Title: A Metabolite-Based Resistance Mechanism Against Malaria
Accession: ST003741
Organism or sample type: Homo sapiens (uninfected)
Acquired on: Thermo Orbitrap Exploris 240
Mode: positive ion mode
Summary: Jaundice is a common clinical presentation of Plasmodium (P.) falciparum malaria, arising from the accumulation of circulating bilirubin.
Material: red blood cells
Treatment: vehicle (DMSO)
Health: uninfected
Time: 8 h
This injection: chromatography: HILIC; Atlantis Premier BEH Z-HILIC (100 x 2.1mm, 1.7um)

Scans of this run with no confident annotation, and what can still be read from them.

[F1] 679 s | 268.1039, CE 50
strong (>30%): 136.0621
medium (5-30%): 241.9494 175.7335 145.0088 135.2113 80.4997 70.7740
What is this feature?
Best ion formula, uncertain: C10H14N5O4+. Some main peaks are unassigned, so the spectrum may be mixed.

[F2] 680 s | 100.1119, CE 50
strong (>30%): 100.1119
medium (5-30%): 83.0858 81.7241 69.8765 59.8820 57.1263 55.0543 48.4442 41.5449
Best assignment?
Ion formula C6H14N+; adduct and structure open.

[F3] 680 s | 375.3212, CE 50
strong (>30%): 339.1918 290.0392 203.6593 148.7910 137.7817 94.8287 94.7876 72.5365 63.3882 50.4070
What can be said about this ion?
Ion formula C20H43N2O4+; adduct and structure open. A better scan would help confirm this. Some main peaks are unassigned, so the spectrum may be mixed.

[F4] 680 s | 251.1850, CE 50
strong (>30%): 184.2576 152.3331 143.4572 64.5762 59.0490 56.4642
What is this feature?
Ion formula C12H27O5+; adduct and structure open. A better scan would help confirm this. Some main peaks are unassigned, so the spectrum may be mixed.

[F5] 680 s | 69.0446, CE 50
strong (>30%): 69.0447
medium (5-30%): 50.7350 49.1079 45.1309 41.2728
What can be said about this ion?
Ion formula C3H5N2+; adduct and structure open. May be an in-source fragment.

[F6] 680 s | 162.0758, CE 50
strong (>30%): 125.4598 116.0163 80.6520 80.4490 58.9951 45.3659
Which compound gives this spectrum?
Ion formula C6H12NO4+; adduct and structure open. A better scan would help confirm this. Some main peaks are unassigned, so the spectrum may be mixed.

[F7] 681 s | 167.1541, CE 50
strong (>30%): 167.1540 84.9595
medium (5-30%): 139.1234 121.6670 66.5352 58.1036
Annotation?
Likely inorganic or metal-containing ion. The spectrum may be mixed.

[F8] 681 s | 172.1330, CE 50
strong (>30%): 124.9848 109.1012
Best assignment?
Ion formula C9H18NO2+; adduct and structure open. A better scan would help confirm this.
Peak formulas, by exact mass: 109.1012: C8H13+ loss of CH5NO2

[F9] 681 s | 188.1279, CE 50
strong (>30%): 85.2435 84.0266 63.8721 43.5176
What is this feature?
Ion formula C9H18NO3+; adduct and structure open. A better scan would help confirm this. Some main peaks are unassigned, so the spectrum may be mixed.

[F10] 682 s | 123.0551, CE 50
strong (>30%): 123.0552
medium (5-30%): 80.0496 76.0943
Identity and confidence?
Likely formula C6H6N2O ([M+H]+, ion C6H7N2O+). A better scan would help confirm this.
Ranked candidates for C6H6N2O [M+H]+: 0.43 Nicotinamide, NC(=O)c1cccnc1; 0.04 4,5-dihydro-1H-pyrrolo[3,4-b]pyrrol-6-one, O=C1NCc2cc[nH]c21; 0.53 something else
Peak formulas, by exact mass: 123.0552: C6H7N2O+ (precursor); 80.0496: C5H6N+ loss of HNCO

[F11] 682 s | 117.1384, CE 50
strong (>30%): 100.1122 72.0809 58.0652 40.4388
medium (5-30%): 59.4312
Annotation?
Likely formula C6H16N2 ([M+H]+, ion C6H17N2+). Class: Organonitrogen compounds.
Peak formulas, by exact mass: 100.1122: C6H14N+ loss of NH3; 72.0809: C4H10N+ loss of C2H7N; 58.0652: C3H8N+ loss of C3H9N

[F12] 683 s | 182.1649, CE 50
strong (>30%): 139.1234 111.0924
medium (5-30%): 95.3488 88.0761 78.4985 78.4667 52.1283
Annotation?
Ion formula C10H20N3+; adduct and structure open. A better scan would help confirm this.
Peak formulas, by exact mass: 139.1234: C8H15N2+ loss of C2H5N; 111.0924: C6H11N2+ loss of C4H9N

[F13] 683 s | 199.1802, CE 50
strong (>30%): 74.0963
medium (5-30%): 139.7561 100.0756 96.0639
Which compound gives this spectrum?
Likely formula C11H22N2O ([M+H]+, ion C11H23N2O+). Class: Organic carbonic acids and derivatives.
Ranked candidates for C11H22N2O [M+H]+: 0.37 3-cyclohexyl-1,1-diethylurea, CCN(CC)C(=O)NC1CCCCC1; 0.63 something else
Peak formulas, by exact mass: 100.0756: C5H10NO+ loss of C6H13N; 74.0963: C4H12N+

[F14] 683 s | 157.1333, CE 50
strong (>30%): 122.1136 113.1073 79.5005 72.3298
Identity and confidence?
Ion formula C8H17N2O+; adduct and structure open. A better scan would help confirm this. Some main peaks are unassigned, so the spectrum may be mixed.

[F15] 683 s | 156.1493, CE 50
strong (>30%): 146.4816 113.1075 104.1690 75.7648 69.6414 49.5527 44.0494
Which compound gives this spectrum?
Likely formula C8H17N3 ([M+H]+, ion C8H18N3+). Some main peaks are unassigned, so the spectrum may be mixed.
